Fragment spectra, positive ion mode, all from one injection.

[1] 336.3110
strong (>30%): 89.0594 151.0962 [C6H15O4+]
medium (5-30%): 71.0852 [C5H11+] 81.0696 [C6H9+] 85.1008 [C6H13+] 95.0851 [C7H11+] 97.0645 [C6H9O+] 107.0698 [C4H11O3+] 109.1010 [C8H13+] 133.0856 319.2839 [C18H39O4+ (NH3 lost)]
weak (<5%): 96.0887 97.1008 [C7H13+] 119.0854 121.1002 [C9H13+] 123.0800 128.9997 163.0752 171.1170 196.1543 263.1410 271.0967
ID: [M+NH4]+ of C18H38O4; a weak lead is Triethylene Glycol Monododecyl Ether, CCCCCCCCCCCCOCCOCCOCCO or something close to it. Estimated probability 0.69. Retention 655 s.
Structure candidates for C18H38O4 [M+NH4]+, most likely first: Triethylene Glycol Monododecyl Ether, CCCCCCCCCCCCOCCOCCOCCO: 0.69 | 2-[2-[2-(10-methylundecoxy)ethoxy]ethoxy]ethanol, CC(C)CCCCCCCCCOCCOCCOCCO: 0.06 | 2-[2-[2-(3-methylundecoxy)ethoxy]ethoxy]ethanol, CCCCCCCCC(C)CCOCCOCCOCCO: 0.05 | 2-[2-[2-(9-methylundecoxy)ethoxy]ethoxy]ethanol, CCC(C)CCCCCCCCOCCOCCOCCO: 0.04 | 2-[2-[2-(5-methylundecoxy)ethoxy]ethoxy]ethanol, CCCCCCC(C)CCCCOCCOCCOCCO: 0.03 | not listed: 0.13

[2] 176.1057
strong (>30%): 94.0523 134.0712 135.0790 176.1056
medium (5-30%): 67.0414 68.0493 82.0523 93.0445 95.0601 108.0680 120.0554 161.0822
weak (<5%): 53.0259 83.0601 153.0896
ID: Low-mass fragments fit 161.0822 C8H9N4+, 134.0712 C7H8N3+, 120.0554 C6H6N3+, 68.0493 C4H6N+. Retention 656 s.

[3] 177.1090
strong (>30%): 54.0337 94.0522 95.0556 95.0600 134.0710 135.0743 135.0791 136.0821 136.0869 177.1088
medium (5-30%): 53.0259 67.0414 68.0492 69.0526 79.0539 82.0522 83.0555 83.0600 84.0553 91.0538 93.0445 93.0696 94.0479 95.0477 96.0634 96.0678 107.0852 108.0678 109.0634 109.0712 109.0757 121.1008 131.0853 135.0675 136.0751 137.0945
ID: Low-mass fragments fit 109.0757 C6H9N2+, 95.0600 C5H7N2+, 84.0553 C3H6N3+, 83.0600 C4H7N2+, 68.0492 C4H6N+, 54.0337 C3H4N+. Retention 660 s.

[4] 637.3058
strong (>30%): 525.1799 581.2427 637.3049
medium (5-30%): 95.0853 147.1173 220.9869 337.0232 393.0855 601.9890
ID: Precursor loses C4H8 to 581.2427. Low-mass fragments fit 95.0853 C7H11+. Retention 663 s.

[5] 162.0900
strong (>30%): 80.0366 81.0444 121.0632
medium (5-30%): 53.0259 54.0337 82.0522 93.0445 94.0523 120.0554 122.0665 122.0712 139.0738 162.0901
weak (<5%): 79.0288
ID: Low-mass fragments fit 122.0712 C6H8N3+, 120.0554 C6H6N3+, 93.0445 C5H5N2+, 54.0337 C3H4N+. Retention 665 s.

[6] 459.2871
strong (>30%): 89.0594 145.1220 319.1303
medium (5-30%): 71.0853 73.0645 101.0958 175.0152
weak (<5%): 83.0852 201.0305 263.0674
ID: Formula candidates: C24H44O6P+ (76% of fragment height); C26H44KO4+ (76% of fragment height); C29H40NaO3+ (76% of fragment height). If right, neutral C24H43O6P, [M+H]+. Assuming C24H44O6P+: peaks explained: 319.1303 C14H24O6P+, 263.0674 C10H16O6P+, 201.0305 C8H10O4P+, 175.0152 C6H8O4P+, 145.1220 C8H17O2+, 101.0958 C6H13O+, 73.0645 C4H9O+, 71.0853 C5H11+. Retention 679 s.

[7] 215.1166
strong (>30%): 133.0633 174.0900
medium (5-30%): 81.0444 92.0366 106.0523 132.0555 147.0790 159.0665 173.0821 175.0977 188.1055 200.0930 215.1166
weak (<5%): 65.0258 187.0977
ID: Low-mass fragments fit 173.0821 C9H9N4+, 159.0665 C8H7N4+, 81.0444 C4H5N2+. Retention 681 s.

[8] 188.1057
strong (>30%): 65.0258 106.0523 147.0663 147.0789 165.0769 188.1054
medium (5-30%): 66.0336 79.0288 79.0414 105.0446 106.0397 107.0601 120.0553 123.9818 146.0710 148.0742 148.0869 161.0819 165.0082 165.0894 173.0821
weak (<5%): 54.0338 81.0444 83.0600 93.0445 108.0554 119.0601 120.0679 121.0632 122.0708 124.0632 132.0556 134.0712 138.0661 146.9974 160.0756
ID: Low-mass fragments fit 173.0821 C9H9N4+, 161.0819 C8H9N4+, 148.0869 C8H10N3+, 147.0663 C7H7N4+, 146.0710 C8H8N3+, 120.0553 C6H6N3+, 66.0336 C4H4N+. Retention 681 s.

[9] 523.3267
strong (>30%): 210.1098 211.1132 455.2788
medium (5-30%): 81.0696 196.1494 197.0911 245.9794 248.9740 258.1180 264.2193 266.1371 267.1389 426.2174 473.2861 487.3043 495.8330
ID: Ion formula probably C29H47O8+. A better scan would help confirm this. Retention 682 s.

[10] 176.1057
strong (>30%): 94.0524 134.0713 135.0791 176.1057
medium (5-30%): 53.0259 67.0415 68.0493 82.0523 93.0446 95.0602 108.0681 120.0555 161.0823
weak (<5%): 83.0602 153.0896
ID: Low-mass fragments fit 161.0823 C8H9N4+, 134.0713 C7H8N3+, 120.0555 C6H6N3+, 68.0493 C4H6N+. Retention 684 s.

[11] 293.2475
strong (>30%): 67.0540 [C5H7+] 81.0696 [C6H9+] 95.0853 [C7H11+] 109.1010 [C8H13+] 293.2474 [precursor]
medium (5-30%): 57.0698 [C4H9+] 69.0696 [C5H9+] 79.0540 [C6H7+] 83.0852 [C6H11+] 85.0645 [C5H9O+] 93.0696 [C7H9+] 97.1008 [C7H13+] 107.0853 [C8H11+] 109.0646 [C7H9O+] 119.0852 [C9H11+] 121.1010 [C9H13+] 123.0802 [C8H11O+] 123.1165 [C9H15+] 131.0854 [C10H11+] 135.0803 [C9H11O+] 135.1166 [C10H15+] 137.1322 [C10H17+] 145.1009 [C11H13+] 147.1167 [C11H15+] 149.0958 [C10H13O+] 149.1323 [C11H17+] 151.1480 [C11H19+] 159.1167 [C12H15+] 161.1325 [C12H17+] 163.1115 [C11H15O+] 163.1478 [C12H19+] 173.1322 177.1273 [C12H17O+] 222.1148 243.2108 [C18H27+ (CH6O2 lost)] 261.2211 [C18H29O+ (CH4O lost)]
ID: Tentatively the lipid FA 18:3 methyl ester (C19H32O2, [M+H]+). Estimated probability 0.84. Retention 684 s.

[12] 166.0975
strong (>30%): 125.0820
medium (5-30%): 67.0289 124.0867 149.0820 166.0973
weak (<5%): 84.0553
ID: Ion formula probably C8H12N3O+. This spectrum alone may not be enough to confirm it. Much of the strong signal is not assigned to this ion. Retention 687 s.

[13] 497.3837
strong (>30%): 125.0956 [C8H13O+] 497.3828 [precursor]
medium (5-30%): 71.0851 [C5H11+] 81.0694 [C6H9+] 83.0851 [C6H11+] 85.1007 [C6H13+] 95.0850 [C7H11+] 97.1007 [C7H13+] 107.0851 [C8H11+] 109.1007 [C8H13+] 135.0802 [C9H11O+] 153.0905 [C9H13O2+] 203.1273 [C10H19O4+] 239.2363 [C16H31O+]
weak (<5%): 69.0697 [C5H9+] 89.0929 97.0645 [C6H9O+] 111.1157 [C8H15+] 117.9591 123.1171 [C9H15+] 137.1319 [C10H17+] 153.0539 [C8H9O3+] 157.1219 [C9H17O2+] 167.1057 [C10H15O2+] 171.1012 [C9H15O3+] 183.8480 225.0345 227.1588 283.3413 331.2243 429.2948 444.8596 461.2871
ID: Ion formula probably C29H53O6+. Estimated probability 0.80. Retention 688 s.

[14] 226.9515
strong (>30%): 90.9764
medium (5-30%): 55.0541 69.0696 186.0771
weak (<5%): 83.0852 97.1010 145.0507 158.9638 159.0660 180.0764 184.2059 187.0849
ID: Likely inorganic or metal-containing ion. A better scan would help confirm this. Estimated probability 0.78. Retention 692 s.

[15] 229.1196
strong (>30%): 106.0397 [C5H4N3+] 147.0663 [C7H7N4+ (C4H6N2 lost)] 188.0929 [C9H10N5+ (C2H3N lost)] 188.1053 [C10H12N4+•] 229.1199 [precursor]
medium (5-30%): 65.0258 [C4H3N+•] 67.0289 [C3H3N2+] 81.0444 [C4H5N2+] 109.1009 122.0711 [C6H8N3+] 147.0789 [C8H9N3+•] 161.0820 [C8H9N4+ (C3H4N2 lost)] 165.0897 173.0821 [C9H9N4+ (C2H4N2 lost)] 187.0974 [C10H11N4+ (CH2N2 lost)] 206.1036
weak (<5%): 54.0338 55.0541 [C4H7+] 67.0540 [C5H7+] 83.0852 91.0541 105.0694 107.0601 120.0554 124.0631 131.0853 133.1014 146.0712 [C8H8N3+ (C3H5N3 lost)] 149.0821 171.0664 201.1276 211.1106 212.0926 [C11H10N5+ (NH3 lost)]
ID: Ion formula probably C11H13N6+. Estimated probability 0.57. Retention 695 s.

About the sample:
Instrument: Orbitrap Fusion Lumos
This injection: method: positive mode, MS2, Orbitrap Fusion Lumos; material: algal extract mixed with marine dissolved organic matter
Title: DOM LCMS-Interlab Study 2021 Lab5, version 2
